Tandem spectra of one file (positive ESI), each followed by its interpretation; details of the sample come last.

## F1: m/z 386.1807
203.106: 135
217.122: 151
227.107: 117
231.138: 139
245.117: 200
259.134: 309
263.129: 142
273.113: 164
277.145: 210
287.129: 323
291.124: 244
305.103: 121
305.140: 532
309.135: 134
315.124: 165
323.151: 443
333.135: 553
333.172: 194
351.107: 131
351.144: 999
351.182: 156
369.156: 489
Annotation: Ion C18H28NO8+, likely [M+NH4]+ of C18H24O8; structure open. tR 311 s.

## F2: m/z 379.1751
157.101: 283 = C12H13+
199.112: 303 = C14H15O+ (C6H12O6 lost)
227.107: 357 = C15H15O2+ (C5H12O5 lost)
241.123: 335 = C16H17O2+ (C4H10O5 lost)
255.102: 296
255.138: 329 = C17H19O2+ (C3H8O5 lost)
269.117: 406 = C17H17O3+ (C3H10O4 lost)
269.154: 386 = C18H21O2+ (C2H6O5 lost)
273.112: 306 = C16H17O4+ (C4H10O3 lost)
287.128: 391 = C17H19O4+ (C3H8O3 lost)
297.113: 286 = C18H17O4+ (C2H10O3 lost)
297.148: 359 = C19H21O3+ (CH6O4 lost)
301.144: 294 = C18H21O4+ (C2H6O3 lost)
315.123: 534 = C18H19O5+ (C2H8O2 lost)
315.159: 580 = C19H23O4+ (CH2O2 + H2O lost)
333.133: 525 = C18H21O6+ (C2H6O lost)
333.171: 344
343.118: 343
343.155: 487 = C20H23O5+ (2 H2O lost)
361.128: 682
361.167: 658
379.177: 999 = C20H27O7+ (precursor)
Annotation: Ion C20H27O7+, likely [M+H]+ of C20H26O7; structure open. tR 313 s.

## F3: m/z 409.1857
171.117: 497 = C13H15+
239.108: 476
253.122: 472
255.138: 469 = C17H19O2+ (C4H10O6 lost)
257.117: 636 = C16H17O3+ (C5H12O5 lost)
271.133: 515 = C17H19O3+ (C4H10O5 lost)
285.113: 698
285.149: 497 = C18H21O3+ (C3H8O5 lost)
299.128: 697 = C18H19O4+ (C3H10O4 lost)
303.123: 448 = C17H19O5+ (C4H10O3 lost)
313.144: 453 = C19H21O4+ (C2H8O4 lost)
317.139: 554 = C18H21O5+ (C3H8O3 lost)
327.123: 596 = C19H19O5+ (C2H10O3 lost)
327.159: 681 = C20H23O4+ (CH6O4 lost)
345.134: 977 = C19H21O6+ (C2H8O2 lost)
345.171: 617 = C20H25O5+ (CH2O2 + H2O lost)
363.141: 702
373.128: 541
373.166: 775 = C21H25O6+ (2 H2O lost)
391.133: 999
391.185: 624
409.189: 905 = C21H29O8+ (precursor)
Annotation: Ion C21H29O8+, likely [M+H]+ of C21H28O8; structure open. tR 314 s.

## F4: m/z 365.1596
157.101: 244 = C12H13+
171.117: 235 = C13H15+ (C6H10O7 lost)
173.096: 241 = C12H13O+ (C7H12O6 lost)
213.091: 238 = C14H13O2+ (C5H12O5 lost)
213.128: 248 = C15H17O+ (C4H8O6 lost)
227.107: 281 = C15H15O2+ (C4H10O5 lost)
229.122: 217 = C15H17O2+ (C4H8O5 lost)
241.122: 349 = C16H17O2+ (C3H8O5 lost)
255.138: 417 = C17H19O2+ (C2H6O5 lost)
259.133: 303 = C16H19O3+ (C3H6O4 lost)
273.149: 289 = C17H21O3+ (C2H4O4 lost)
283.133: 345 = C18H19O3+ (CH6O4 lost)
287.129: 263 = C17H19O4+ (C2H6O3 lost)
301.108: 255 = C17H17O5+ (C2H8O2 lost)
301.144: 620 = C18H21O4+ (CH2O2 + H2O lost)
305.140: 251
319.118: 246 = C17H19O6+ (C2H6O lost)
319.155: 460 = C18H23O5+ (CH2O2 lost)
329.139: 440 = C19H21O5+ (2 H2O lost)
347.112: 266
347.150: 673
365.160: 999 = C19H25O7+ (precursor)
Annotation: Ion C19H25O7+, likely [M+H]+ of C19H24O7; structure open. tR 314 s.

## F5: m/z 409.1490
229.122: 158 = C15H17O2+ (C5H8O7 lost)
239.107: 149 = C16H15O2+ (C4H10O7 lost)
241.123: 151 = C16H17O2+ (C4H8O7 lost)
253.123: 168 = C17H17O2+ (C3H8O7 lost)
257.118: 185 = C16H17O3+ (C4H8O6 lost)
271.133: 178 = C17H19O3+ (C3H6O6 lost)
285.115: 172
285.149: 157 = C18H21O3+ (C2H4O6 lost)
299.128: 206 = C18H19O4+ (C2H6O5 lost)
299.164: 155
317.139: 222 = C18H21O5+ (C2H4O4 lost)
327.123: 199 = C19H19O5+ (CH6O4 lost)
327.160: 212
331.118: 149 = C18H19O6+ (C2H6O3 lost)
345.133: 263 = C19H21O6+ (CH2O2 + H2O lost)
345.171: 218
363.143: 173
373.128: 179 = C20H21O7+ (2 H2O lost)
373.166: 226
391.134: 370
391.186: 206
409.148: 999 = C20H25O9+ (precursor)
Annotation: The ion is C20H25O9+. tR 315 s.

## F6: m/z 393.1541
215.107: 414 = C14H15O2+ (C6H10O6 lost)
227.107: 465 = C15H15O2+ (C5H10O6 lost)
229.123: 391 = C15H17O2+ (C5H8O6 lost)
243.139: 471 = C16H19O2+ (C4H6O6 lost)
253.124: 382
257.118: 397 = C16H17O3+ (C4H8O5 lost)
267.138: 416 = C18H19O2+ (C2H6O6 lost)
271.133: 603 = C17H19O3+ (C3H6O5 lost)
285.149: 630 = C18H21O3+ (C2H4O5 lost)
289.144: 436 = C17H21O4+ (C3H4O4 lost)
299.128: 503 = C18H19O4+ (C2H6O4 lost)
303.123: 399 = C17H19O5+ (C3H6O3 lost)
303.160: 390 = C18H23O4+ (C2H2O4 lost)
313.144: 825 = C19H21O4+ (CH4O4 lost)
317.140: 455
331.117: 493 = C18H19O6+ (C2H6O2 lost)
331.155: 999 = C19H23O5+ (CH2O3 lost)
341.138: 396
349.127: 450
359.150: 774
377.122: 418
377.161: 977
Annotation: Ion formula probably C20H25O8+. tR 316 s.

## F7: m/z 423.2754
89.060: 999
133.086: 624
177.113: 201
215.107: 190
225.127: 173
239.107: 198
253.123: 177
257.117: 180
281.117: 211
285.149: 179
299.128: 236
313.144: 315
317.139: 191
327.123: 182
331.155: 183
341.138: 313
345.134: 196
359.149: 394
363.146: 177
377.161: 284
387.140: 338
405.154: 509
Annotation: Fragments with one fitting formula: 133.086 C6H13O3+, 89.060 C4H9O2+. tR 316 s.

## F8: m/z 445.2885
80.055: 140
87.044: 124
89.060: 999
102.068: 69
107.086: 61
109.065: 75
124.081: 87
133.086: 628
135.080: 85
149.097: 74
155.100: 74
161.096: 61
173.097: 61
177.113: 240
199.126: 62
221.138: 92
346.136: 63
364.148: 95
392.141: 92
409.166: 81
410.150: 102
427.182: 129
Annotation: Fragments with one fitting formula: 149.097 C10H13O+, 135.080 C9H11O+, 133.086 C6H13O3+, 109.065 C7H9O+, 107.086 C8H11+, 89.060 C4H9O2+, 87.044 C4H7O2+. tR 322 s.

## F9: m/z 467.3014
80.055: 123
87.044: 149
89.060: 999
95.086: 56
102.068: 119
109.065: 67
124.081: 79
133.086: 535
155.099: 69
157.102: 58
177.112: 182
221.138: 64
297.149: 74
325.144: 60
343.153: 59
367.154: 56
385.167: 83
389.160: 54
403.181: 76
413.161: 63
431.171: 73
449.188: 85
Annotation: Fragments with one fitting formula: 157.102 C12H13+, 133.086 C6H13O3+, 109.065 C7H9O+, 95.086 C7H11+, 89.060 C4H9O2+, 87.044 C4H7O2+. Tentative formulas, best first: C26H43O7+ (score 0.17, explains 56%). tR 327 s.

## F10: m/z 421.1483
119.085: 76 = C9H11+
145.101: 80 = C11H13+
227.106: 81 = C15H15O2+ (C6H10O7 lost)
269.118: 77 = C17H17O3+ (C4H8O6 lost)
269.151: 76
283.134: 85 = C18H19O3+ (C3H6O6 lost)
297.149: 89 = C19H21O3+ (C2H4O6 lost)
311.165: 104
315.159: 78 = C19H23O4+ (C2H2O5 lost)
325.144: 80 = C20H21O4+ (CH4O5 lost)
329.143: 78
339.160: 120
343.156: 91
357.134: 104 = C20H21O6+ (CH2O2 + H2O lost)
357.171: 160
359.149: 79 = C20H23O6+ (CH2O3 lost)
367.154: 92
375.140: 110
385.167: 162
403.137: 161
403.182: 219
421.147: 999 = C21H25O9+ (precursor)
Annotation: Ion formula probably C21H25O9+. This scan alone may not settle the call. tR 329 s.

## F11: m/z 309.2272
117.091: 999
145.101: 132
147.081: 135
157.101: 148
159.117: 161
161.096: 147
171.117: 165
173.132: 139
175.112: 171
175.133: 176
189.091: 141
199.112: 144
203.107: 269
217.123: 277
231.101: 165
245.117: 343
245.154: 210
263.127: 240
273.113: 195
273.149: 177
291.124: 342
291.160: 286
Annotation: Ion C15H33O6+, likely [M+H]+ of C15H32O6; structure open. Much of the strong signal is not assigned to this ion. tR 331 s.

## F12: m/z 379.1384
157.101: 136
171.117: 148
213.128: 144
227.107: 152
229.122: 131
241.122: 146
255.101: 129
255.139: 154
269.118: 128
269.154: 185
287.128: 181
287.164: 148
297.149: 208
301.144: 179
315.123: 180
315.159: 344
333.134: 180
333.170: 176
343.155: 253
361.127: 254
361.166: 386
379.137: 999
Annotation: Precursor loses H2O to 361.127, CH2O2 to 333.134, CH2O2 + H2O to 315.123. Fragments with one fitting formula: 171.117 C13H15+, 157.101 C12H13+. tR 332 s.

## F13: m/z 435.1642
107.086: 61 = C8H11+
109.065: 74 = C7H9O+
159.080: 59 = C11H11O+
173.096: 62 = C12H13O+
227.106: 61 = C15H15O2+
265.124: 62 = C18H17O2+ (C4H10O7 lost)
283.134: 80 = C18H19O3+ (C4H8O6 lost)
311.128: 64 = C19H19O4+ (C3H8O5 lost)
325.145: 79 = C20H21O4+ (C2H6O5 lost)
329.139: 73 = C19H21O5+ (C3H6O4 lost)
343.155: 70 = C20H23O5+ (C2H4O4 lost)
353.139: 85 = C21H21O5+ (CH6O4 lost)
353.176: 96
371.147: 129
371.189: 70
375.146: 74
389.157: 72
399.136: 88
399.190: 82
417.148: 178
417.198: 72
435.165: 999 = C22H27O9+ (precursor)
Annotation: Ion formula probably C22H27O9+. tR 332 s.

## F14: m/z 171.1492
79.054: 17
83.086: 136 = C6H11+ (C3H8N2O lost)
84.089: 19
88.953: 37
89.071: 757 = C3H9N2O+ (C6H10 lost)
97.008: 25
97.101: 20
98.105: 42
107.086: 21
108.089: 44
125.096: 21
125.116: 32
126.100: 50
130.123: 24
136.084: 27
148.019: 35
156.094: 23
171.149: 999 = C9H19N2O+ (precursor)
Annotation: Ion C9H19N2O+, likely [M+H]+ of C9H18N2O; structure open. tR 338 s.
Structure candidates for C9H18N2O [M+H]+, most likely first: 2-amino-N-cyclohexylpropanamide, CC(N)C(=O)NC1CCCCC1 (8%) | 2-(methylamino)-N-(1-methylcyclopentyl)acetamide, CNCC(=O)NC1(C)CCCC1 (4%) | 1-Cyclohexyl-3-ethylurea, CCNC(=O)NC1CCCCC1 (4%) | something else (84%)

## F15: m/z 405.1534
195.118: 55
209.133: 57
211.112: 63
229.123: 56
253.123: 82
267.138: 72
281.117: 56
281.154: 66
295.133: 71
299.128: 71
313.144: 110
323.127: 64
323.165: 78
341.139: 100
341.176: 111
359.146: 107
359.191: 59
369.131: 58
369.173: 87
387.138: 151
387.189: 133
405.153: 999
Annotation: Likely calcium adduct ion: CaC15H29N2O8+. tR 342 s.

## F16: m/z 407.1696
145.101: 105 = C11H13+
157.101: 120 = C12H13+
215.106: 107 = C14H15O2+ (C7H12O6 lost)
227.107: 103 = C15H15O2+ (C6H12O6 lost)
241.123: 115 = C16H17O2+ (C5H10O6 lost)
255.138: 134 = C17H19O2+ (C4H8O6 lost)
269.153: 122
283.133: 194 = C18H19O3+ (C3H8O5 lost)
297.149: 181 = C19H21O3+ (C2H6O5 lost)
301.144: 138 = C18H21O4+ (C3H6O4 lost)
315.123: 101 = C18H19O5+ (C3H8O3 lost)
315.160: 150 = C19H23O4+ (C2H4O4 lost)
325.144: 164 = C20H21O4+ (CH6O4 lost)
329.139: 103 = C19H21O5+ (C2H6O3 lost)
343.154: 323 = C20H23O5+ (CH2O2 + H2O lost)
343.191: 113
347.150: 108 = C19H23O6+ (C2H4O2 lost)
361.165: 200 = C20H25O6+ (CH2O2 lost)
371.147: 166
371.191: 105
389.158: 323
407.169: 999 = C21H27O8+ (precursor)
Annotation: Ion C21H27O8+, likely [M+H]+ of C21H26O8; structure open. tR 347 s.

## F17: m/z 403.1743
145.102: 370 = C11H13+
239.107: 367 = C16H15O2+ (C6H12O5 lost)
253.123: 406 = C17H17O2+ (C5H10O5 lost)
267.138: 493 = C18H19O2+ (C4H8O5 lost)
281.118: 363 = C18H17O3+ (C4H10O4 lost)
281.154: 407 = C19H21O2+ (C3H6O5 lost)
295.133: 454 = C19H19O3+ (C3H8O4 lost)
299.165: 405 = C19H23O3+ (C3H4O4 lost)
313.144: 560 = C19H21O4+ (C3H6O3 lost)
323.128: 390 = C20H19O4+ (C2H8O3 lost)
323.160: 416
327.160: 408 = C20H23O4+ (C2H4O3 lost)
341.139: 684 = C20H21O5+ (C2H6O2 lost)
341.176: 858 = C21H25O4+ (CH2O3 lost)
343.152: 389
345.133: 380 = C19H21O6+ (C3H6O lost)
359.147: 564
359.184: 447
369.132: 365
369.171: 613
387.138: 999
387.189: 839
Annotation: The ion is C22H27O7+. This scan alone may not settle the call. tR 348 s.

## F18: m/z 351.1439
157.101: 227 = C12H13+ (C6H10O7 lost)
159.117: 197 = C12H15+ (C6H8O7 lost)
171.117: 240 = C13H15+ (C5H8O7 lost)
185.133: 193 = C14H17+ (C4H6O7 lost)
199.112: 226 = C14H15O+ (C4H8O6 lost)
203.107: 188 = C13H15O2+ (C5H8O5 lost)
213.127: 200 = C15H17O+ (C3H6O6 lost)
217.123: 205 = C14H17O2+ (C4H6O5 lost)
227.107: 248 = C15H15O2+ (C3H8O5 lost)
231.139: 201 = C15H19O2+ (C3H4O5 lost)
241.123: 252 = C16H17O2+ (C2H6O5 lost)
245.117: 241 = C15H17O3+ (C3H6O4 lost)
259.134: 262 = C16H19O3+ (C2H4O4 lost)
269.154: 199
287.128: 399 = C17H19O4+ (CH2O2 + H2O lost)
287.164: 274
305.139: 355 = C17H21O5+ (CH2O2 lost)
315.123: 212 = C18H19O5+ (2 H2O lost)
315.160: 334
333.134: 441 = C18H21O6+ (H2O lost)
333.171: 366
351.142: 999 = C18H23O7+ (precursor)
Annotation: Ion C18H23O7+, likely [M+H]+ of C18H22O7; structure open. tR 350 s.

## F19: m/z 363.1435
157.101: 101 = C12H13+
171.117: 103 = C13H15+ (C6H8O7 lost)
183.117: 89 = C14H15+ (C5H8O7 lost)
197.133: 96 = C15H17+ (C4H6O7 lost)
211.112: 88 = C15H15O+ (C4H8O6 lost)
239.143: 102 = C17H19O+ (C2H4O6 lost)
243.138: 89 = C16H19O2+ (C3H4O5 lost)
257.118: 112 = C16H17O3+ (C3H6O4 lost)
257.154: 96 = C17H21O2+ (C2H2O5 lost)
271.133: 126 = C17H19O3+ (C2H4O4 lost)
271.170: 104
281.154: 100
285.148: 94 = C18H21O3+ (CH2O4 lost)
299.128: 166 = C18H19O4+ (CH2O2 + H2O lost)
299.165: 189
303.160: 89
317.139: 153 = C18H21O5+ (CH2O2 lost)
317.175: 130
327.159: 177
345.132: 199
345.171: 296
363.142: 999 = C19H23O7+ (precursor)
Annotation: Ion C19H23O7+, likely [M+H]+ of C19H22O7; structure open. tR 354 s.

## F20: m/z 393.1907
107.085: 334 = C8H11+
171.117: 369 = C13H15+
213.128: 363 = C15H17O+ (C6H12O6 lost)
227.107: 338 = C15H15O2+ (C6H14O5 lost)
241.123: 463 = C16H17O2+ (C5H12O5 lost)
255.138: 482 = C17H19O2+ (C4H10O5 lost)
269.118: 362
269.153: 407 = C18H21O2+ (C3H8O5 lost)
283.133: 491 = C18H19O3+ (C3H10O4 lost)
283.169: 345 = C19H23O2+ (C2H6O5 lost)
287.128: 375 = C17H19O4+ (C4H10O3 lost)
301.144: 500 = C18H21O4+ (C3H8O3 lost)
311.128: 430 = C19H19O4+ (C2H10O3 lost)
311.164: 378 = C20H23O3+ (CH6O4 lost)
329.138: 873 = C19H21O5+ (C2H8O2 lost)
329.175: 620 = C20H25O4+ (CH2O2 + H2O lost)
347.150: 582 = C19H23O6+ (C2H6O lost)
357.133: 484
357.171: 619 = C21H25O5+ (2 H2O lost)
375.143: 940
375.182: 681
393.193: 999 = C21H29O7+ (precursor)
Annotation: Ion C21H29O7+, likely [M+H]+ of C21H28O7; structure open. tR 354 s.

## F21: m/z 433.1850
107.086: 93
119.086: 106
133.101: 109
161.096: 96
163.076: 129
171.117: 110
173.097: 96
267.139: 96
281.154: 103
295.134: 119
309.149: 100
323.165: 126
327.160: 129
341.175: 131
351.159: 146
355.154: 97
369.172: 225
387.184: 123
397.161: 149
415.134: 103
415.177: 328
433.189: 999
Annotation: Fragments with one fitting formula: 171.117 C13H15+, 133.101 C10H13+, 119.086 C9H11+, 107.086 C8H11+. tR 355 s.

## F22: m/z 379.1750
171.117: 204 = C13H15+
227.108: 181 = C15H15O2+ (C5H12O5 lost)
241.123: 225 = C16H17O2+ (C4H10O5 lost)
255.138: 293 = C17H19O2+ (C3H8O5 lost)
259.133: 173 = C16H19O3+ (C4H8O4 lost)
269.117: 180 = C17H17O3+ (C3H10O4 lost)
269.154: 274 = C18H21O2+ (C2H6O5 lost)
273.149: 222 = C17H21O3+ (C3H6O4 lost)
283.133: 214 = C18H19O3+ (C2H8O4 lost)
287.128: 189 = C17H19O4+ (C3H8O3 lost)
287.164: 224 = C18H23O3+ (C2H4O4 lost)
297.149: 282 = C19H21O3+ (CH6O4 lost)
301.144: 223 = C18H21O4+ (C2H6O3 lost)
315.123: 209 = C18H19O5+ (C2H8O2 lost)
315.159: 496 = C19H23O4+ (CH2O2 + H2O lost)
319.155: 186 = C18H23O5+ (C2H4O2 lost)
333.133: 208 = C18H21O6+ (C2H6O lost)
333.171: 273 = C19H25O5+ (CH2O2 lost)
343.154: 354 = C20H23O5+ (2 H2O lost)
361.127: 296
361.166: 584
379.175: 999 = C20H27O7+ (precursor)
Annotation: Ion C20H27O7+, likely [M+H]+ of C20H26O7; structure open. tR 357 s.

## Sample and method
Source given for the study: environmental samples
Acquired on: Q Exactive
Material: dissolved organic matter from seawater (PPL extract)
Extract: solid phase extraction (PPL), methanol
Method: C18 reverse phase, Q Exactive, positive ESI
Title: Lab ETNP 2017 and 2018
Tags: DOM, marine metabolomes
